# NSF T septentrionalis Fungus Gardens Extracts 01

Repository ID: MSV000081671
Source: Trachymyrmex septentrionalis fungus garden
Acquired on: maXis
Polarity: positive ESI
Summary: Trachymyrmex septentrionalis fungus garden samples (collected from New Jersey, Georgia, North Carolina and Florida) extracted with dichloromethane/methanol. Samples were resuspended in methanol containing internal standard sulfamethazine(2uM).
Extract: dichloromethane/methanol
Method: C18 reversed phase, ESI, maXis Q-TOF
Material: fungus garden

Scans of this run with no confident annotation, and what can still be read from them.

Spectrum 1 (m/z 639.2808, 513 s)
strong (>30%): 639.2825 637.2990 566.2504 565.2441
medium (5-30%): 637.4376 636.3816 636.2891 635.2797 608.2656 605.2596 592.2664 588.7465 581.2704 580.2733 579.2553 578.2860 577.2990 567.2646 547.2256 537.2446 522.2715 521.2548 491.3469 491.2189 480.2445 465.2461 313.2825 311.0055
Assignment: Ion formula probably C36H39N4O7+.
Assigned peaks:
- 480.2445 C34H30N3+
- 565.2441 C33H33N4O5+ (C3H6O2 lost)
- 566.2504 C35H36NO6+ (CH3N3O lost)
- 578.2860 C35H38N4O4+•
- 592.2664 C35H36N4O5+•
- 639.2825 precursor

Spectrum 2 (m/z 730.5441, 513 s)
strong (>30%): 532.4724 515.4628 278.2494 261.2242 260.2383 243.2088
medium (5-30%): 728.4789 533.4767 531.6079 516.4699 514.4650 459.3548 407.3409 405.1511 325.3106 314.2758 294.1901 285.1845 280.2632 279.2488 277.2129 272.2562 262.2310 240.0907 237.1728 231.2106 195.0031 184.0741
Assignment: Ion formula probably C40H76NO10+. This scan alone may not settle the call.

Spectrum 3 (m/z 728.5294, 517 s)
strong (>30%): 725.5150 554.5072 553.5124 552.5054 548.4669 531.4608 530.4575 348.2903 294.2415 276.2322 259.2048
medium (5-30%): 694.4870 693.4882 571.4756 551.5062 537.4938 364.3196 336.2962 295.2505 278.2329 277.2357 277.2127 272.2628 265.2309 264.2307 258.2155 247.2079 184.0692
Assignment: Ion formula probably C40H74NO10+. Class: Sphingolipids.
Assigned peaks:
- 259.2048 C18H27O+
- 264.2307 C17H30NO+
- 276.2322 C18H30NO+
- 278.2329 C14H32NO4+
- 294.2415 C18H32NO2+
- 348.2903 C22H38NO2+
- 364.3196 C23H42NO2+
- 530.4575 C34H60NO3+
- 531.4608 C31H63O6+
- 548.4669 C34H62NO4+
- 551.5062 C38H65NO+•
- 554.5072 C38H66O2+•
- 694.4870 C39H68NO9+ (CH6O lost)

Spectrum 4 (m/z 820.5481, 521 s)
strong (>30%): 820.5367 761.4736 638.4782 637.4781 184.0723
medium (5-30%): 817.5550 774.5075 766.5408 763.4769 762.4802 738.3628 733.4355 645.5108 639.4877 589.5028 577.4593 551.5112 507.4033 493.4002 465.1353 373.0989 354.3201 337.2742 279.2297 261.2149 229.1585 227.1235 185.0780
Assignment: C44H80NNaO9P+; most likely C44H80NO9P as [M+Na]+. No structure assigned. This scan alone may not settle the call.
Assigned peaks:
- 229.1585 C16H21O+
- 279.2297 C16H32NaO2+
- 337.2742 C21H37O3+
- 638.4782 C39H68NaO3P+•
- 761.4736 C41H71NaO9P+ (C3H9N lost)
- 762.4802 C41H72NaO9P+•
- 766.5408 C43H77NO8P+ (CH3NaO lost)
- 774.5075 C42H74NNaO8P+ (C2H6O lost)
- 820.5367 precursor

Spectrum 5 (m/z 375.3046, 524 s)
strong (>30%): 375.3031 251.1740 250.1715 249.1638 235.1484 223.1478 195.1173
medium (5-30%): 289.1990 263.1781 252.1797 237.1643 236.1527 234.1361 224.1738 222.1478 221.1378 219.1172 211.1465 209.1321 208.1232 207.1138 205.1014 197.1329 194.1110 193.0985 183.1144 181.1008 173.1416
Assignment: Ion formula probably C28H39+. This scan alone may not settle the call.
Assigned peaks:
- 181.1008 C14H13+
- 195.1173 C15H15+
- 197.1329 C15H17+
- 205.1014 C16H13+
- 209.1321 C16H17+
- 219.1172 C17H15+
- 223.1478 C17H19+
- 235.1484 C18H19+
- 237.1643 C18H21+
- 249.1638 C19H21+
- 250.1715 C19H22+•
- 263.1781 C20H23+
- 375.3031 precursor

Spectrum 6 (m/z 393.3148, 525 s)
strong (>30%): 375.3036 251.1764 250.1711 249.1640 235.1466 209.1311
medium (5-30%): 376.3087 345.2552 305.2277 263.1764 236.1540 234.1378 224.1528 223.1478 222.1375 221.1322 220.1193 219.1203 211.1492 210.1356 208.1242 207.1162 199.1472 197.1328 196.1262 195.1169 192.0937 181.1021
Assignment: Ion formula probably C28H41O+.
Assigned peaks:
- 195.1169 C15H15+
- 197.1328 C15H17+
- 199.1472 C15H19+
- 207.1162 C16H15+
- 208.1242 C16H16+•
- 221.1322 C17H17+
- 223.1478 C17H19+
- 249.1640 C19H21+
- 250.1711 C19H22+•
- 375.3036 C28H39+ (H2O lost)

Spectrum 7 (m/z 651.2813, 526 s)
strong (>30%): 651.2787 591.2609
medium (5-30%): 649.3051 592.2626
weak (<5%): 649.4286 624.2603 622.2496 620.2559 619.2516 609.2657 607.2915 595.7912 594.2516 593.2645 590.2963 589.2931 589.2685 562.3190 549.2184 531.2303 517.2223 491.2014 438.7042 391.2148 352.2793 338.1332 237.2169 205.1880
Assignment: Ion formula probably C37H39N4O7+. Class: Tetrapyrroles and derivatives.
Assigned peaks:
- 591.2609 C35H35N4O5+ (C2H4O2 lost)
- 607.2915 C36H39N4O5+ (CO2 lost)
- 619.2516 C36H35N4O6+ (CH4O lost)
- 651.2787 precursor

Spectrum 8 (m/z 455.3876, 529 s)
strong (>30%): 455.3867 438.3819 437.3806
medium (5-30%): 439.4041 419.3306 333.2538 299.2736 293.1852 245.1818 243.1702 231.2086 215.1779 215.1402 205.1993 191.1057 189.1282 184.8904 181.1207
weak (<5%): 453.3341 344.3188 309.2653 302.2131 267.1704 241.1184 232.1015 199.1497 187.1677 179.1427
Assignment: Ion formula probably C31H51O2+.

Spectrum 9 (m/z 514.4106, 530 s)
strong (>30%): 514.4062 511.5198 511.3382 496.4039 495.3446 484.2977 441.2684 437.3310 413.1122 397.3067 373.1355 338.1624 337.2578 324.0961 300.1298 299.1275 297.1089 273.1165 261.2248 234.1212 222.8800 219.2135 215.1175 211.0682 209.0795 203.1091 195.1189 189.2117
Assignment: Ion formula probably C29H56NO6+. This scan alone may not settle the call. Some main peaks are unassigned, so the spectrum may be mixed.

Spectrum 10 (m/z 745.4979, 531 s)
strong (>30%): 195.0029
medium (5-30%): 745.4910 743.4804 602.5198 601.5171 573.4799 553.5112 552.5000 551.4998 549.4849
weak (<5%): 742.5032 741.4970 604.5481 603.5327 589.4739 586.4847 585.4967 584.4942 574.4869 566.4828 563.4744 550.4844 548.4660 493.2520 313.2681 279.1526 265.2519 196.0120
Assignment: Ion formula probably C38H75NaO10P+.
Assigned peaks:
- 195.0029 C3H9NaO6P+
- 551.4998 C33H68NaO4+
- 601.5171 C37H70NaO4+
- 745.4910 precursor

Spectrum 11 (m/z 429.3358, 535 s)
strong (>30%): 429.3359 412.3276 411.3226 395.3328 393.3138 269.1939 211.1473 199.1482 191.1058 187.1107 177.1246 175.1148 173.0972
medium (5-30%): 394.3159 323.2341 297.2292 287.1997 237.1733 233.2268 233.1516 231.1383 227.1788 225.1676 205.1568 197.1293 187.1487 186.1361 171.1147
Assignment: Ion formula C28H45O3+; adduct and structure open.

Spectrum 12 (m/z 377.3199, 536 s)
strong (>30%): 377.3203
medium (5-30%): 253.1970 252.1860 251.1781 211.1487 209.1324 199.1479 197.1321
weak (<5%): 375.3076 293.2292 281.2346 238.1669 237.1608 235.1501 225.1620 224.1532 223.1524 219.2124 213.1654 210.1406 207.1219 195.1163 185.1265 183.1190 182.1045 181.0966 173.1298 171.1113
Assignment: Ion formula probably C28H41+.

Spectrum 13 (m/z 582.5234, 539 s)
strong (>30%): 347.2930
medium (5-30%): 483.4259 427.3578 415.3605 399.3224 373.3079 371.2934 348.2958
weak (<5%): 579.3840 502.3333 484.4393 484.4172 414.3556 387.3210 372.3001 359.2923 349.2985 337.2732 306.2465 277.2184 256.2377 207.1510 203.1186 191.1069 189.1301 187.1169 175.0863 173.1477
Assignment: Tentative formulas, best first: C39H68NO2+, score 0.60. Top candidate: [M+H]+ of C39H67NO2. If C39H68NO2+: fragments: 427.3578 C29H47O2+, 373.3079 C25H41O2+, 371.2934 C25H39O2+, 347.2930 C23H39O2+, 191.1069 C12H15O2+. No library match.

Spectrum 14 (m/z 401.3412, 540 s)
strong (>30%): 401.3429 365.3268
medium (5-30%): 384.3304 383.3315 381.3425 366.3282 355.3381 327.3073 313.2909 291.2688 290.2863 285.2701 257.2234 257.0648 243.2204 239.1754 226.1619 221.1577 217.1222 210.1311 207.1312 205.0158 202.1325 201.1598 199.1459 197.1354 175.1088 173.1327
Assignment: C27H45O2+; most likely C27H44O2 as [M+H]+. No structure assigned. Some main peaks are unassigned, so the spectrum may be mixed.

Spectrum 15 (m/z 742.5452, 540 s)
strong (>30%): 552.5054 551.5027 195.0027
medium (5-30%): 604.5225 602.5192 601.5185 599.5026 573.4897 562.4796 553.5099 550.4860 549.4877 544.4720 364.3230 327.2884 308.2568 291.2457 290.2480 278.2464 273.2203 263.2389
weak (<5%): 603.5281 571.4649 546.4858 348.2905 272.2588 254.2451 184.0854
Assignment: Probably HexCer 35:3;O4, C41H75NO10, as [M+H]+. This scan alone may not settle the call.
Assigned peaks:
- 272.2588 C16H34NO2+
- 273.2203 C19H29O+
- 278.2464 C18H32NO+
- 290.2480 C19H32NO+
- 308.2568 C19H34NO2+
- 327.2884 C20H39O3+
- 544.4720 C35H62NO3+
- 546.4858 C35H64NO3+
- 549.4877 C35H65O4+
- 551.5027 C35H67O4+
- 599.5026 C39H67O4+
- 601.5185 C39H69O4+

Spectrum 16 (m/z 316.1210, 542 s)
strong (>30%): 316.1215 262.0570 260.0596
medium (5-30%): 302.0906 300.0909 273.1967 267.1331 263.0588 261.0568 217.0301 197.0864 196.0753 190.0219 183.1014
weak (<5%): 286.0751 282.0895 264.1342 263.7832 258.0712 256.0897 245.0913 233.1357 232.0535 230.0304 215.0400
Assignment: Ion formula C17H19ClN3O+; adduct and structure open. This scan alone may not settle the call.

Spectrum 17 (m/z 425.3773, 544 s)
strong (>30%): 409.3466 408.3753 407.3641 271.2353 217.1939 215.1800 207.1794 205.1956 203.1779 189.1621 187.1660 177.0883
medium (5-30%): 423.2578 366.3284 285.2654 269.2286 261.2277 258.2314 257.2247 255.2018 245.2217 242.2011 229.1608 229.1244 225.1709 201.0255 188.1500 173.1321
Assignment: Ion formula C30H49O+; adduct and structure open.

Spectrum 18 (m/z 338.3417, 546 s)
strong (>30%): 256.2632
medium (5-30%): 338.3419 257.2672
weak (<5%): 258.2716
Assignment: [M+H]+ of C22H43NO; probably N-cyclohexylhexadecanamide, CCCCCCCCCCCCCCCC(=O)NC1CCCCC1 or a near isomer. Class: Fatty Acyls.
Assigned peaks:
- 256.2632 C16H34NO+ (C6H10 lost)
- 338.3419 precursor
Structure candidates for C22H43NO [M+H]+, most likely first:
- 74% N-cyclohexylhexadecanamide, CCCCCCCCCCCCCCCC(=O)NC1CCCCC1
- 26% something else

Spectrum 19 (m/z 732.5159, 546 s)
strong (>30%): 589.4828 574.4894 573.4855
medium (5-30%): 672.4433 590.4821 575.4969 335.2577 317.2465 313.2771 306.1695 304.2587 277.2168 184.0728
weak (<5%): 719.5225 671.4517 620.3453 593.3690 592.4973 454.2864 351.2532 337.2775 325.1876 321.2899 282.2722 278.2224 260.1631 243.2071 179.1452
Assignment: Ion formula probably C39H75NO9P+.
Assigned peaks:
- 184.0728 C5H15NO4P+
- 277.2168 C18H29O2+
- 306.1695 C17H24NO4+
- 313.2771 C22H35N+•
- 317.2465 C21H33O2+
- 335.2577 C21H35O3+
- 573.4855 C37H65O4+
- 589.4828 C37H65O5+
- 590.4821 C37H67O3P+•
